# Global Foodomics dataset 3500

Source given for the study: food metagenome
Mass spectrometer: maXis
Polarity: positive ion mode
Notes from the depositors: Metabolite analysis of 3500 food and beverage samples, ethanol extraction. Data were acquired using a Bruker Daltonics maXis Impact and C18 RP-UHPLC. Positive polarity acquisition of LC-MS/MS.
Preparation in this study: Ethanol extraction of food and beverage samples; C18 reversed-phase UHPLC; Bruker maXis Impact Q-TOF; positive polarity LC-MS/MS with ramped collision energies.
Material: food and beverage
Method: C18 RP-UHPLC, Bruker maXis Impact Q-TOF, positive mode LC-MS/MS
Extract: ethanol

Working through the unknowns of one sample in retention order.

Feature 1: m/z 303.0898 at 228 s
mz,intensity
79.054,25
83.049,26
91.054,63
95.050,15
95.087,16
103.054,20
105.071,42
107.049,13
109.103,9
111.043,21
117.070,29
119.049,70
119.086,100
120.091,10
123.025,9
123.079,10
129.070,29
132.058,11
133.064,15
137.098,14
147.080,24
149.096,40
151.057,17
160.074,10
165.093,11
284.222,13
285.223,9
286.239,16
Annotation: Low-mass fragments fit 149.096 C10H13O+, 129.070 C10H9+, 119.086 C9H11+, 117.070 C9H9+, 103.054 C8H7+, 95.050 C6H7O+, 91.054 C7H7+, 83.049 C5H7O+, 79.054 C6H7+. Possible markers: 91.054 (benzyl or tropylium). Ranked ion formulas (unconfirmed): C13H19O6S+ (score 0.19, explains 75%).

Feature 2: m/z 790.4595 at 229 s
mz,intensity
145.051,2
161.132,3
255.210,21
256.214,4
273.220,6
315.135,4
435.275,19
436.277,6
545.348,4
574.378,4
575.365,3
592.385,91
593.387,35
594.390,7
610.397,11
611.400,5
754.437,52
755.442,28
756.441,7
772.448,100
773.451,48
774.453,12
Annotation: Neutral losses: H2O to 772.448, 2 H2O to 754.437, C6H12O6 to 610.397.

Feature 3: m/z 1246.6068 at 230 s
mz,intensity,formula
163.059,4,
255.213,3,
273.223,3,
295.102,5,C11H19O9+
314.140,5,C18H20NO4+
325.111,3,
430.337,7,
435.275,3,
476.193,4,
489.123,3,
592.393,6,
610.395,12,
611.402,5,
754.444,4,
772.446,17,C39H66NO14+
773.451,11,C36H69O17+
1048.538,18,C43H86NO27+
1049.537,7,C47H85O25+
1066.554,7,
1067.547,3,
1210.583,19,C56H92NO27+
1211.590,11,C56H93NO27+•
1212.596,7,
1228.594,100,C56H94NO28+
1229.596,58,
1230.597,27,
1231.604,6,
1246.603,4,C56H96NO29+ precursor
Annotation: Tentative composition C56H96NO29+. Another ion of the same compound would help confirm this.

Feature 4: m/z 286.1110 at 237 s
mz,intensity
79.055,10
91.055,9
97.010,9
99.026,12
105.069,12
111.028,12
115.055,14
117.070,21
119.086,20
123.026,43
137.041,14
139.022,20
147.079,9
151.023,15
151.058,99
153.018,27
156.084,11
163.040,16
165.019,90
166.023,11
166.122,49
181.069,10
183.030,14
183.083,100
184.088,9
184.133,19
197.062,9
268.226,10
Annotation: Low-mass fragments fit 119.086 C9H11+, 117.070 C9H9+, 115.055 C9H7+, 105.069 C8H9+.

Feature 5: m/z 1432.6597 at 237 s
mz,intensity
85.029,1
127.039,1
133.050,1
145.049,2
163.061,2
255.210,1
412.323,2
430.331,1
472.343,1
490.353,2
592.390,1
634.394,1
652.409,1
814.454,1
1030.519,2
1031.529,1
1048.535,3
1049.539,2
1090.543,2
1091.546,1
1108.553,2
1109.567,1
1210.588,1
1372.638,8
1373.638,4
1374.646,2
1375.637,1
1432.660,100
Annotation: Neutral losses: C2H4O2 to 1372.638, C12H20O10 to 1108.553. Low-mass fragments fit 127.039 C6H7O3+.

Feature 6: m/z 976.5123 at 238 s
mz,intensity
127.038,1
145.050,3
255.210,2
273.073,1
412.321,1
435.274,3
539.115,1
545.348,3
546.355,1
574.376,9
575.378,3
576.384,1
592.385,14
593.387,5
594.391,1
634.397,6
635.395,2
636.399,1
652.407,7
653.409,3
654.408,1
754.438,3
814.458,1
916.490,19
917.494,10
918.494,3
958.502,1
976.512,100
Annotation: Neutral losses: C2H4O2 to 916.490, C12H20O10 to 652.407. Low-mass fragments fit 145.050 C6H9O4+.

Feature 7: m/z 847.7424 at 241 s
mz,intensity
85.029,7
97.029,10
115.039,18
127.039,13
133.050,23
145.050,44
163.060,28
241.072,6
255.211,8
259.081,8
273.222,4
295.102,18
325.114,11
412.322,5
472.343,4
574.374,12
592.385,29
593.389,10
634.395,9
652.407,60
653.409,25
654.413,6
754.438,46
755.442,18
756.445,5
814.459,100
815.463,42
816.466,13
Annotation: Low-mass fragments fit 163.060 C6H11O5+, 145.050 C6H9O4+, 133.050 C5H9O4+, 127.039 C6H7O3+, 115.039 C5H7O3+, 97.029 C5H5O2+. Possible markers: 163.060 (hexose oxonium).

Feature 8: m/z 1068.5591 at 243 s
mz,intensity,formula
115.040,3,
133.050,5,C5H9O4+
145.049,9,C6H9O4+
163.060,13,C6H11O5+
255.211,13,C19H27+
259.082,3,
273.222,19,C19H29O+
274.226,4,
295.102,9,C11H19O9+
325.114,8,C12H21O10+
397.312,3,
414.338,10,C27H44NO2+
415.325,6,
432.348,23,C27H46NO3+
433.351,6,
435.274,8,C25H39O6+
576.391,16,
577.387,8,
594.401,33,C33H56NO8+
595.405,13,
1032.538,72,C50H82NO21+
1033.540,46,
1034.541,16,
1035.542,4,
1050.549,100,C50H84NO22+
1051.552,59,C50H85NO22+•
1052.553,20,
1053.559,4,
Annotation: Tentative composition C50H86NO23+.
